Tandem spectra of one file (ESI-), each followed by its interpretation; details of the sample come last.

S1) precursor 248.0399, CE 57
(68.995, 833) = CF3-
(77.883, 76)
(106.036, 76)
(112.985, 1000) = C2F3O2-
Annotation?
[M+CF3COO]- of C5H5N5, probably Adenine, Nc1nc[nH]c2ncnc1-2. Another ion of the same compound would help confirm this. Elutes at 1.6 min.

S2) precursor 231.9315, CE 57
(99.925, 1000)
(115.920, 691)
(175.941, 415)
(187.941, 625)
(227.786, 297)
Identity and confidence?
Likely inorganic or metal-containing ion. Elutes at 1.5 min.

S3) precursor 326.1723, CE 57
(68.995, 163)
(116.071, 592) = C5H10NO2-
(209.092, 202) = C10H13N2O3-
(210.928, 88)
(234.277, 109)
(326.172, 1000) = C15H24N3O5- precursor
Identity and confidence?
Ion formula C15H24N3O5-; adduct and structure open. This scan alone may not settle the call. Elutes at 1.4 min.

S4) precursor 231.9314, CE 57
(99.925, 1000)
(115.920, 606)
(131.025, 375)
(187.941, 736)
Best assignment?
Likely inorganic or metal-containing ion. Elutes at 1.6 min.

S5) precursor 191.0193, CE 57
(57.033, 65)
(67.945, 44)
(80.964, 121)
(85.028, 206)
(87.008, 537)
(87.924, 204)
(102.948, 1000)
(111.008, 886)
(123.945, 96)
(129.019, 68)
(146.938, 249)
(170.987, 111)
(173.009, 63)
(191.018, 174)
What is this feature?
[M-H]- of C6H8O7, probably Citric acid, O=C(O)CC(O)(CC(=O)O)C(=O)O. Elutes at 1.5 min.

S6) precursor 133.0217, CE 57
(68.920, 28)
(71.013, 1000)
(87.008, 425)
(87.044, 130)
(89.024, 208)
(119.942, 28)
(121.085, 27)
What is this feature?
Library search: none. No formula scored well. The spectrum may be mixed. Elutes at 1.5 min.

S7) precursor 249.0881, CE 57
(81.992, 39)
(85.039, 44) = C3H5N2O-
(99.019, 203) = C3H3N2O2-
(111.019, 102) = C4H3N2O2-
(113.035, 327) = C4H5N2O2-
(119.050, 281) = C8H7O-
(219.077, 1000) = C11H11N2O3- (loss of CH2O)
(249.088, 52) = C12H13N2O4- precursor
Best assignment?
[M-H]- of C12H14N2O4; probably Cyclo-(D-seryl-tyrosyl), O=C1NC(Cc2ccc(O)cc2)C(=O)NC1CO or a near isomer. Likely class: Carboxylic acids and derivatives. Elutes at 1.4 min.
Chance of each structure for C12H14N2O4 [M-H]-: Cyclo-(D-seryl-tyrosyl), O=C1NC(Cc2ccc(O)cc2)C(=O)NC1CO: 74%; not listed: 26%

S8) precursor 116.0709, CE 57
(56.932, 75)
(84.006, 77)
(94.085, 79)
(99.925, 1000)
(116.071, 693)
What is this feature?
Ion formula probably C5H10NO2-. Elutes at 1.5 min.

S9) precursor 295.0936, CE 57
(66.039, 189)
(78.918, 529)
(109.097, 210)
(113.035, 646) = C4H5N2O2-
(119.049, 312) = C8H7O-
(126.076, 191)
(187.807, 210)
(219.077, 960) = C11H11N2O3- (loss of C2H4O3)
(249.088, 1000) = C12H13N2O4- (loss of CH2O2)
(277.708, 269)
What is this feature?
Ion formula probably C13H15N2O6-. Elutes at 1.4 min.

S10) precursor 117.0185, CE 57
(73.029, 1000) = C3H5O2- (loss of CO2)
(99.008, 105) = C4H3O3- (loss of H2O)
(99.925, 802)
(104.935, 81)
(117.018, 200) = C4H5O4- precursor
Which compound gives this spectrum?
[M-H]- of C4H6O4, probably Succinic acid, O=C(O)CCC(=O)O. Elutes at 1.5 min.
Chance of each structure for C4H6O4 [M-H]-: Succinic acid, O=C(O)CCC(=O)O: 75%; not listed: 25%

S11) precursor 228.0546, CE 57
(79.956, 181)
(95.952, 64)
(96.959, 573) = HO4S-
(99.925, 77)
(141.923, 62)
(150.056, 74)
(156.048, 63)
(168.033, 1000) = C4H10NO4S- (loss of C2H4O2)
(184.044, 243)
(184.117, 294)
(184.143, 62)
Identity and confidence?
C6H14NO6S-; most likely C4H11NO4S as [M+CH3COO]-. No structure assigned. Likely class: Organic sulfuric acids and derivatives. Elutes at 1.5 min.
Chance of each structure for C4H11NO4S [M+CH3COO]-: [2-(dimethylamino)ethoxy]sulfonic acid, CN(C)CCOS(=O)(=O)O: 10%; (2-amino-2-methylpropyl) hydrogen sulfate, CC(C)(N)COS(=O)(=O)O: 4%; 2-(ethylamino)ethyl hydrogen sulfate, CCNCCOS(=O)(=O)O: 3%; not listed: 83%

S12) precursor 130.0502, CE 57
(74.024, 48) = C2H4NO2- (loss of C3H4O)
(88.039, 1000) = C3H6NO2- (loss of C2H2O)
(130.050, 87) = C5H8NO3- precursor
What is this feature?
Ion formula C5H8NO3-; adduct and structure open. This scan alone may not settle the call. Elutes at 1.4 min.
Chance of each structure for C5H9NO3 [M-H]-: N-acetylalanine, CC(=O)NC(C)C(=O)O: 27%; N-Acetyl-beta-alanine, CC(=O)NCCC(=O)O: 5%; not listed: 68%

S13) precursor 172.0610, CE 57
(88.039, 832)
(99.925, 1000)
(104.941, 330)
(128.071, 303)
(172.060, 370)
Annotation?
C7H10NO4-; most likely C7H11NO4 as [M-H]-. No structure assigned. Elutes at 1.5 min.

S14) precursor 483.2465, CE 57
(59.914, 336)
(72.948, 359)
(84.008, 349) = C3H2NO2-
(101.038, 444) = C8H5-
(241.120, 1000)
(299.273, 426)
Identity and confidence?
Ion formula probably C22H35N4O8-. This scan alone may not settle the call. Elutes at 1.5 min.

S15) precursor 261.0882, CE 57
(70.029, 418) = C3H4NO-
(98.024, 119) = C4H4NO2-
(111.019, 32) = C4H3N2O2-
(122.096, 24)
(124.027, 38)
(125.035, 60) = C5H5N2O2-
(126.043, 67)
(146.060, 562) = C9H8NO-
(150.109, 25)
(174.093, 31) = C11H12NO- (loss of C2HNO3)
(217.098, 331) = C12H13N2O2- (loss of CO2)
(225.088, 40)
(235.803, 27)
(261.088, 1000) = C13H13N2O4- precursor
What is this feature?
[M-H]- of C13H14N2O4; a weak lead is O=C(O)CC1NC(=O)C(Cc2ccccc2)NC1=O or something close to it. Likely class: Carboxylic acids and derivatives. Elutes at 1.4 min.
Chance of each structure for C13H14N2O4 [M-H]-: O=C(O)CC1NC(=O)C(Cc2ccccc2)NC1=O: 67%; 6-amino-3-benzyl-1,4-oxazocane-2,5,8-trione, NC1CC(=O)OC(=O)C(Cc2ccccc2)NC1=O: 5%; not listed: 28%

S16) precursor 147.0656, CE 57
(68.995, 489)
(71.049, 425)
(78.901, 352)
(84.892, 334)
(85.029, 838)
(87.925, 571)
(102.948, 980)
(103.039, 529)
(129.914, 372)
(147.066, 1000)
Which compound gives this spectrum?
Ion formula probably C6H11O4-. Elutes at 1.4 min.

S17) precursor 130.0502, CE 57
(84.011, 189)
(88.039, 1000) = C3H6NO2- (loss of C2H2O)
(92.860, 175)
(104.941, 215)
Best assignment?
C5H8NO3-; most likely C5H9NO3 as [M-H]-. No structure assigned. The spectrum may be mixed. Elutes at 1.5 min.
Chance of each structure for C5H9NO3 [M-H]-: N-acetylalanine, CC(=O)NC(C)C(=O)O: 48%; 2-(1-hydroxyethenylamino)propanoic acid, C=C(O)NC(C)C(=O)O: 17%; N-Acetyl-beta-alanine, CC(=O)NCCC(=O)O: 10%; not listed: 25%

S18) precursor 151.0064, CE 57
(61.034, 23)
(79.956, 56)
(80.964, 1000) = HO3S- (loss of C4H6O)
(83.876, 24)
(89.036, 26)
(133.006, 22)
(151.007, 55) = C4H7O4S- precursor
What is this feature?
C4H7O4S-; most likely C4H8O4S as [M-H]-. No structure assigned. Elutes at 1.5 min.
Chance of each structure for C4H8O4S [M-H]-: 3-oxobutane-1-sulfonic acid, CC(=O)CCS(=O)(=O)O: 9%; 2-methylprop-2-enyl hydrogen sulfate, C=C(C)COS(=O)(=O)O (in silico): 5%; not listed: 86%

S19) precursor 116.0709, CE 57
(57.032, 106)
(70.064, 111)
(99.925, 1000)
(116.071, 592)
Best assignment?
Ion formula probably C5H10NO2-. The spectrum may be mixed. Elutes at 1.6 min.

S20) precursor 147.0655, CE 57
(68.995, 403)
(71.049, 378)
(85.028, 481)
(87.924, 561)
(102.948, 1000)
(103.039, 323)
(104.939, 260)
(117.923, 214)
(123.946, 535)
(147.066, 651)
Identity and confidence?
Ion formula C6H11O4-; adduct and structure open. This scan alone may not settle the call. Some main peaks are unassigned, so the spectrum may be mixed. Elutes at 1.5 min.

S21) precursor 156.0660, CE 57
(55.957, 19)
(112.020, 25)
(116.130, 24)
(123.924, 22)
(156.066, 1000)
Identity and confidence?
Ion formula probably C7H10NO3-. This scan alone may not settle the call. Elutes at 1.6 min.

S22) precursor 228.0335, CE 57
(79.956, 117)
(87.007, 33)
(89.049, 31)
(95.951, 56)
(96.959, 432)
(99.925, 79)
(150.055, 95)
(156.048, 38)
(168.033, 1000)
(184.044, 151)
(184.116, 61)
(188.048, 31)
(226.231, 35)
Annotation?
Ion formula C9H10NO4S-; adduct and structure open. This scan alone may not settle the call. The spectrum may be mixed. Elutes at 1.5 min.

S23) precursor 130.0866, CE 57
(88.039, 1000) = C3H6NO2- (loss of C3H6)
(130.087, 245) = C6H12NO2- precursor
Annotation?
C6H12NO2-; most likely C6H13NO2 as [M-H]-. No structure assigned. This scan alone may not settle the call. The spectrum may be mixed. Elutes at 1.4 min.

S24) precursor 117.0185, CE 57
(73.029, 1000) = C3H5O2- (loss of CO2)
(77.934, 38)
(86.028, 42)
(99.008, 105) = C4H3O3- (loss of H2O)
(99.925, 901)
(100.925, 97)
(117.019, 218) = C4H5O4- precursor
Best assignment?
[M-H]- of C4H6O4, probably Succinic acid, O=C(O)CCC(=O)O. Elutes at 1.4 min.
Chance of each structure for C4H6O4 [M-H]-: Succinic acid, O=C(O)CCC(=O)O: 75%; not listed: 25%

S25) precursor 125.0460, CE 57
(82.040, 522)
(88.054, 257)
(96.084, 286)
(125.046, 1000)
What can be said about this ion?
Ion formula probably C4H5N4O-. Elutes at 1.5 min.

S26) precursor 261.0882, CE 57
(53.950, 111)
(70.029, 356) = C3H4NO-
(117.865, 100)
(146.060, 527) = C9H8NO-
(217.098, 254) = C12H13N2O2- (loss of CO2)
(221.926, 121)
(240.882, 128)
(244.977, 98)
(261.088, 1000) = C13H13N2O4- precursor
What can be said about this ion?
Ion formula probably C13H13N2O4-. Elutes at 1.5 min.
Chance of each structure for C13H14N2O4 [M-H]-: O=C(O)CC1NC(=O)C(Cc2ccccc2)NC1=O: 25%; NC(=O)C(Cc1ccccc1)NC(=O)C=CC(=O)O (in silico): 3%; not listed: 72%

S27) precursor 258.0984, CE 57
(84.044, 94) = C4H6NO-
(128.070, 255) = C6H10NO2-
(170.117, 129) = C9H16NO2- (loss of C2O4)
(214.108, 1000) = C10H16NO4- (loss of CO2)
(258.099, 500) = C11H16NO6- precursor
Annotation?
Ion formula probably C11H16NO6-. Elutes at 1.4 min.
Chance of each structure for C11H17NO6 [M-H]-: 2-(oxane-2-carbonylamino)pentanedioic acid, O=C(O)CCC(NC(=O)C1CCCCO1)C(=O)O: 5%; O=C(O)CCC(C(=O)O)N1CCCCC1C(=O)O (in silico): 4%; 2-[(2-methyloxolane-2-carbonyl)amino]pentanedioic acid, CC1(C(=O)NC(CCC(=O)O)C(=O)O)CCCO1: 4%; not listed: 87%

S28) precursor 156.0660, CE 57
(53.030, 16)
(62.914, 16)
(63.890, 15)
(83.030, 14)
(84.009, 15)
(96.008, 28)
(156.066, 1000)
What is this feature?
Ion formula C7H10NO3-; adduct and structure open. This scan alone may not settle the call. Elutes at 1.5 min.

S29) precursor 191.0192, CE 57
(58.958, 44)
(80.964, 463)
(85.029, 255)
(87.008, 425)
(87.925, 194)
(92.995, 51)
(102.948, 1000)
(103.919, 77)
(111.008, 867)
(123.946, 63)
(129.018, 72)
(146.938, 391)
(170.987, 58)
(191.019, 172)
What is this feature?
[M-H]- of C6H8O7, probably Citric acid, O=C(O)CC(O)(CC(=O)O)C(=O)O. Some main peaks are unassigned, so the spectrum may be mixed. The spectrum may be mixed. Elutes at 1.5 min.

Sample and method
Acquired on: Thermo Q Exactive HF hybrid Orbitrap
This injection: treatment: Desipraminehydrochloride; medium: Brain Heart Infusion; material: bacterial growth medium; dose: 20 µM; run type: medium control
Study: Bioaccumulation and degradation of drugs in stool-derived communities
